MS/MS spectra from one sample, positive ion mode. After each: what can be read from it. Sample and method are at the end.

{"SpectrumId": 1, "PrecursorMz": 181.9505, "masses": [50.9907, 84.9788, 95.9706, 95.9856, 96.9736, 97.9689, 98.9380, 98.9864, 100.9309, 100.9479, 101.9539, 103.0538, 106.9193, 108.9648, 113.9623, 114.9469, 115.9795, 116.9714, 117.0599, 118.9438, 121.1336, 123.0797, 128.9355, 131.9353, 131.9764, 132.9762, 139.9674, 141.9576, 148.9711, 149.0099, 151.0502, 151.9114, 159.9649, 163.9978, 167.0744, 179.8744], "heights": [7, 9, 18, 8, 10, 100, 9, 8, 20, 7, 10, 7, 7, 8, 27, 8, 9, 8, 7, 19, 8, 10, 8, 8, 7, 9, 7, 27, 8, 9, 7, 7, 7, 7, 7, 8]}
Likely inorganic or metal-containing ion. A better scan would help confirm this. It comes off at 8.2 min.

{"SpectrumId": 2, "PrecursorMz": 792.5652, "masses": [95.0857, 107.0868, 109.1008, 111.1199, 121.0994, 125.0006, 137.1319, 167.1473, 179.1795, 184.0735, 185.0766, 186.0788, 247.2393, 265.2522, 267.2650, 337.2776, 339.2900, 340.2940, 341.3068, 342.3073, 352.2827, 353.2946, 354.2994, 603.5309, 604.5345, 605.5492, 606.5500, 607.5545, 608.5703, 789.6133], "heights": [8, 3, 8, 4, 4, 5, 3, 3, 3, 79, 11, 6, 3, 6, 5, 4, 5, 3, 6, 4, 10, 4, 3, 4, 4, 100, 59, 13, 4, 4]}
Fragments with one fitting formula: 109.1008 C8H13+, 95.0857 C7H11+. It comes off at 3.5 min.

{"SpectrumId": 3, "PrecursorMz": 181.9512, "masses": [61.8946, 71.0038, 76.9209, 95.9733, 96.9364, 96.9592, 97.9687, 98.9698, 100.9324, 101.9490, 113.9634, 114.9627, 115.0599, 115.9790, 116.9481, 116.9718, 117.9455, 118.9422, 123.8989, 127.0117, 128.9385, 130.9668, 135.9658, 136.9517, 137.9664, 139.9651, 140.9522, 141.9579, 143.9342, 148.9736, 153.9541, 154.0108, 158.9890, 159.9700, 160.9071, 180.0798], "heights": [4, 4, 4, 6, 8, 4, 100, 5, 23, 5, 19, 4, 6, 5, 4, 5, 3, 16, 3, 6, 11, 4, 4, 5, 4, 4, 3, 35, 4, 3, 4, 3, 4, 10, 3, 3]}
Likely inorganic or metal-containing ion. It comes off at 8.8 min.

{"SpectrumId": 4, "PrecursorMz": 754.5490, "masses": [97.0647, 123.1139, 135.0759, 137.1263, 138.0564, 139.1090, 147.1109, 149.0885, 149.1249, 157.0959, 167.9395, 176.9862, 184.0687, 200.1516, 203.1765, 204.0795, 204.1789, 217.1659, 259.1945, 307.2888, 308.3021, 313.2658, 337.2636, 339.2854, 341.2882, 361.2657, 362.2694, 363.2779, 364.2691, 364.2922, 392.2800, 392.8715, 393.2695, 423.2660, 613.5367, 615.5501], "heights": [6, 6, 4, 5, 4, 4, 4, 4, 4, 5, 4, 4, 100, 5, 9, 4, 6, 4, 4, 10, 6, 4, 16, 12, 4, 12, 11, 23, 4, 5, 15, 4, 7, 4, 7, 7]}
Tentative composition C41H77N3O7P+. It comes off at 3.1 min.

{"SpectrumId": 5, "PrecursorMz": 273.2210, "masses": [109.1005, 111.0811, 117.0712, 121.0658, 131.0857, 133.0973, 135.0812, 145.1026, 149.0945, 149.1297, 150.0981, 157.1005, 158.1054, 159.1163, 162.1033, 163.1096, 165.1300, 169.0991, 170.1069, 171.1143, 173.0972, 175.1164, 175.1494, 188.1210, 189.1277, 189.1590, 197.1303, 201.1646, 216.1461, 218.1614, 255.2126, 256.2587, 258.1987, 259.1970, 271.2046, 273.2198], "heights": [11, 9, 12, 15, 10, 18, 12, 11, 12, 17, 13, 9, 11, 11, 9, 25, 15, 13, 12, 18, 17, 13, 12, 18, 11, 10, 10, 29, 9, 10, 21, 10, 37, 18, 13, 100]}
Tentative composition C19H29O+. A better scan would help confirm this. It comes off at 6.8 min.

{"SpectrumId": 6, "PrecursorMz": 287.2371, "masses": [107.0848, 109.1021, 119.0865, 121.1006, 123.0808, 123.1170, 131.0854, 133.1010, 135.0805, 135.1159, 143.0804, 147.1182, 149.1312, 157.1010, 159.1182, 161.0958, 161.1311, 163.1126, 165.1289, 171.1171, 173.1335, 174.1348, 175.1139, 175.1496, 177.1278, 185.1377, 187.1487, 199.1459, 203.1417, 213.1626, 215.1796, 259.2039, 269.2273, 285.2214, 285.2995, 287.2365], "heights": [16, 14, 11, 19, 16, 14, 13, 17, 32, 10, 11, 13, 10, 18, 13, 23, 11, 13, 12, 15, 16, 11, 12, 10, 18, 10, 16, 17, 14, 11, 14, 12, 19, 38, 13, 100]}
The ion is C20H31O+. It comes off at 2.9 min.
Peak formulas, by exact mass: m/z 287.2365 C20H31O+ precursor; m/z 269.2273 C20H29+ loss of H2O; m/z 259.2039 C18H27O+ loss of C2H4; m/z 215.1796 C16H23+ loss of C4H8O; m/z 213.1626 C16H21+ loss of C4H10O; m/z 203.1417 C14H19O+ loss of C6H12; m/z 199.1459 C15H19+ loss of C5H12O; m/z 187.1487 C14H19+ loss of C6H12O; m/z 177.1278 C12H17O+ loss of C8H14; m/z 173.1335 C13H17+ loss of C7H14O; m/z 171.1171 C13H15+ loss of C7H16O; m/z 163.1126 C11H15O+ loss of C9H16; m/z 161.1311 C12H17+ loss of C8H14O; m/z 161.0958 C11H13O+ loss of C9H18; m/z 157.1010 C12H13+ loss of C8H18O; m/z 149.1312 C11H17+ loss of C9H14O; m/z 135.1159 C10H15+ loss of C10H16O; m/z 135.0805 C9H11O+ loss of C11H20; m/z 133.1010 C10H13+ loss of C10H18O; m/z 131.0854 C10H11+ loss of C10H20O; m/z 123.1170 C9H15+ loss of C11H16O; m/z 123.0808 C8H11O+ loss of C12H20; m/z 121.1006 C9H13+ loss of C11H18O; m/z 119.0865 C9H11+ loss of C11H20O; m/z 109.1021 C8H13+ loss of C12H18O; m/z 107.0848 C8H11+ loss of C12H20O

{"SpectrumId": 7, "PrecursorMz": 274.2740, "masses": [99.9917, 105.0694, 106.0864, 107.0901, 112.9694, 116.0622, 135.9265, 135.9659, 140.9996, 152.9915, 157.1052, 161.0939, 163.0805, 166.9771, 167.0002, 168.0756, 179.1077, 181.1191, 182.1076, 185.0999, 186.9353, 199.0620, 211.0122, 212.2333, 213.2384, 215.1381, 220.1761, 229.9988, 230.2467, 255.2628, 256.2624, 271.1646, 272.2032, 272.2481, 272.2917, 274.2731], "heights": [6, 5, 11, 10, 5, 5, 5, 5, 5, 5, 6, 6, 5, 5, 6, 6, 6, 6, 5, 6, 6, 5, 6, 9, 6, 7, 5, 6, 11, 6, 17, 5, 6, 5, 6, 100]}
The ion is C16H36NO2+. It comes off at 2.0 min.

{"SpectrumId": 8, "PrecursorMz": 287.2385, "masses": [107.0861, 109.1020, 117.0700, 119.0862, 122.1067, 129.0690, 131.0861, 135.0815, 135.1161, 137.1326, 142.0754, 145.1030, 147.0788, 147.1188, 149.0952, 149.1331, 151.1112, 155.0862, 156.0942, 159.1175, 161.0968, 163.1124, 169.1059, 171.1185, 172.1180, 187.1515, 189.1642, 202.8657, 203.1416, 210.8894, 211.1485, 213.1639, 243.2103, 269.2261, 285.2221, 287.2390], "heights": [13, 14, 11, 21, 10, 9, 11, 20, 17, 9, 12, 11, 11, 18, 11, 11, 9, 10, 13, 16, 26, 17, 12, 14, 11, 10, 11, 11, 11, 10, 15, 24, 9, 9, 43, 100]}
Candidate ion formulas, none certain: C20H31O+ (score 0.71, explains 67%). If C20H31O+: fragment formulas: 269.2261 C20H29+, 243.2103 C18H27+, 213.1639 C16H21+, 203.1416 C14H19O+, 189.1642 C14H21+, 163.1124 C11H15O+, 161.0968 C11H13O+, 159.1175 C12H15+, 155.0862 C12H11+, 151.1112 C10H15O+, 149.1331 C11H17+, 149.0952 C10H13O+, 147.0788 C10H11O+, 137.1326 C10H17+, 135.1161 C10H15+, 131.0861 C10H11+, 129.0690 C10H9+, 119.0862 C9H11+, 117.0700 C9H9+, 109.1020 C8H13+, 107.0861 C8H11+. It comes off at 6.8 min.

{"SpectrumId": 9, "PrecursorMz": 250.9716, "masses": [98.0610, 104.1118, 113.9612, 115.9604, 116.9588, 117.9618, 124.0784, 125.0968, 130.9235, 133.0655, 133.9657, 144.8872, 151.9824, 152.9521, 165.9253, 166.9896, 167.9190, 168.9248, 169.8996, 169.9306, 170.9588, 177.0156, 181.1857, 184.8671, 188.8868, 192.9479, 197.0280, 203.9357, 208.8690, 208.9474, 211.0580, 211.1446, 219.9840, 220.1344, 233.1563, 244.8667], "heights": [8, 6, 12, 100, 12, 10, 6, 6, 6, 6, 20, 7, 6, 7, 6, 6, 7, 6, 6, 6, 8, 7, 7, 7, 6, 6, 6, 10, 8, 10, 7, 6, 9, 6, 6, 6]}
Unassigned. It comes off at 8.5 min.

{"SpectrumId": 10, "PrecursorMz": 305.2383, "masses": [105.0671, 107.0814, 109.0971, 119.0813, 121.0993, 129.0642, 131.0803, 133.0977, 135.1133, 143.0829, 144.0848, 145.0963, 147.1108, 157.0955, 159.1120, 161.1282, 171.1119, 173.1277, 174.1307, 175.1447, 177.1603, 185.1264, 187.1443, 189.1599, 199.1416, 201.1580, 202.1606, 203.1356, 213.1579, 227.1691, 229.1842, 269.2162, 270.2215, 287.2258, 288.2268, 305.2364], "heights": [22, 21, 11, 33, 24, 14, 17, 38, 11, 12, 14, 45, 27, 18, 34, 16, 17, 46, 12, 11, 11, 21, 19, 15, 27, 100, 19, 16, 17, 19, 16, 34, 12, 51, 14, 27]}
Precursor loses 2 H2O to 269.2162. It comes off at 2.6 min.

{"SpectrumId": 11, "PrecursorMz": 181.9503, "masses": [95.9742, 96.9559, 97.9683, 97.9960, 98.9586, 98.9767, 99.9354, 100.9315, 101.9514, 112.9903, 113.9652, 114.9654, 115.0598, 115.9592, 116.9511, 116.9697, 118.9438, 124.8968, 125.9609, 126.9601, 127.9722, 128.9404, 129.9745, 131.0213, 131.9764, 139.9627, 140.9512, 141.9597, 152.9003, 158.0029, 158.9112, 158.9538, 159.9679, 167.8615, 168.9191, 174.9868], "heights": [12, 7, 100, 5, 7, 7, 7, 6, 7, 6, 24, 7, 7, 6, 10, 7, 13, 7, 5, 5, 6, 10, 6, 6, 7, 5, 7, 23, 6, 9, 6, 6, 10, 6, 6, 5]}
Likely inorganic or metal-containing ion. It comes off at 4.4 min.

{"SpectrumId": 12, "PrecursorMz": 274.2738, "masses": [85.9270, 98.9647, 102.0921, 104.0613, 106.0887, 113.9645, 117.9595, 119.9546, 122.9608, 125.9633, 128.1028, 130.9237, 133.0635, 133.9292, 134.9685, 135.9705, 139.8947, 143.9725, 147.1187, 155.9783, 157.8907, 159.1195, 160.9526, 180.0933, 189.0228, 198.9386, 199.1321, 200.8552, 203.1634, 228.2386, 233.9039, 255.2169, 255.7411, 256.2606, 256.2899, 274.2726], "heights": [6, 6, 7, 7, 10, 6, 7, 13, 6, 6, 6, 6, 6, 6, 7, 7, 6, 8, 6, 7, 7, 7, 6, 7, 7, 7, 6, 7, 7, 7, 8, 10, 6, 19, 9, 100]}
Tentative composition C16H36NO2+. It comes off at 6.0 min.

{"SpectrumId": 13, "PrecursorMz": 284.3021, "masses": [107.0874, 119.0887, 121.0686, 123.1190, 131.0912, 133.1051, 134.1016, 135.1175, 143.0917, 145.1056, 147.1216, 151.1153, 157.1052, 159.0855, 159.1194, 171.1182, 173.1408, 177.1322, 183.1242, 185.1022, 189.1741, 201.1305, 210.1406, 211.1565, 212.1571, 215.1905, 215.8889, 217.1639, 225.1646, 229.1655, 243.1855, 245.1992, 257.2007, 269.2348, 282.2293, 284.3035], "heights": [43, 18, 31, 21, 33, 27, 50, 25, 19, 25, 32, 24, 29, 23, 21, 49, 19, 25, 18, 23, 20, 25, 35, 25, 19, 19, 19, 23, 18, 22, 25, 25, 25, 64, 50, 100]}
Not annotated. It comes off at 2.9 min.

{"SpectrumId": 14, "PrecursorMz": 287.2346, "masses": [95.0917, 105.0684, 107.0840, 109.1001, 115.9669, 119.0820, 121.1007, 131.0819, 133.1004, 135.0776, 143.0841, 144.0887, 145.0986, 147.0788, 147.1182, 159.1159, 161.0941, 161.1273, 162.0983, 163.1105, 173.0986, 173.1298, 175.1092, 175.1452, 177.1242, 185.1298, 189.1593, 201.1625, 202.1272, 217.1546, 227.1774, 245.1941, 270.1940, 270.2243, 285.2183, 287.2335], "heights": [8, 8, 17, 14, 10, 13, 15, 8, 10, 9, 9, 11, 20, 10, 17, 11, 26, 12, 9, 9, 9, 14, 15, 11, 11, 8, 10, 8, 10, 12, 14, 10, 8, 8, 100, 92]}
Tentative composition C20H31O+. A better scan would help confirm this. Much of the strong signal is not assigned to this ion. It comes off at 2.7 min.

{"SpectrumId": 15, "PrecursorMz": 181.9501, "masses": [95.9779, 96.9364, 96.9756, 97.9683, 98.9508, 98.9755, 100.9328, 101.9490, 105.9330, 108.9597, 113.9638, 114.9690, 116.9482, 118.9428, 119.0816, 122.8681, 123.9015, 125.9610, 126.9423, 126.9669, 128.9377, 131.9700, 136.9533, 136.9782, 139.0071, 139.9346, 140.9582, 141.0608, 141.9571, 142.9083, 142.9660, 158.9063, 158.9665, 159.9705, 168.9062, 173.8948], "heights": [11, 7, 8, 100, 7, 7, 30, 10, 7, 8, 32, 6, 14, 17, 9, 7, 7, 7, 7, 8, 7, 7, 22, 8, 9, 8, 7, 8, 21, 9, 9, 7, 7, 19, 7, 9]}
Likely inorganic or metal-containing ion. A better scan would help confirm this. It comes off at 5.1 min.

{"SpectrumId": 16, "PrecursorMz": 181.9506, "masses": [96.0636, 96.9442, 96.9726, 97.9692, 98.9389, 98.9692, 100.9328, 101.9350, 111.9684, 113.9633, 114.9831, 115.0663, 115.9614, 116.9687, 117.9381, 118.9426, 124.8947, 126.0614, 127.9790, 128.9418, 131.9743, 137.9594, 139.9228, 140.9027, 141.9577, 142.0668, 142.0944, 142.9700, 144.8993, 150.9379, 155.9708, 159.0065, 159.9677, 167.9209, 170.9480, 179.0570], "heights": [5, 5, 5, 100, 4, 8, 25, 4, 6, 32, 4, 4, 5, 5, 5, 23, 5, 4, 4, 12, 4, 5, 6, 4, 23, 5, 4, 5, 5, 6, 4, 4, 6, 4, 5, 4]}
Likely inorganic or metal-containing ion. It comes off at 4.6 min.

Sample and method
MS platform: maXis
Run type: blank
Method: aqueous extract, maXis
Dataset: Human dataset
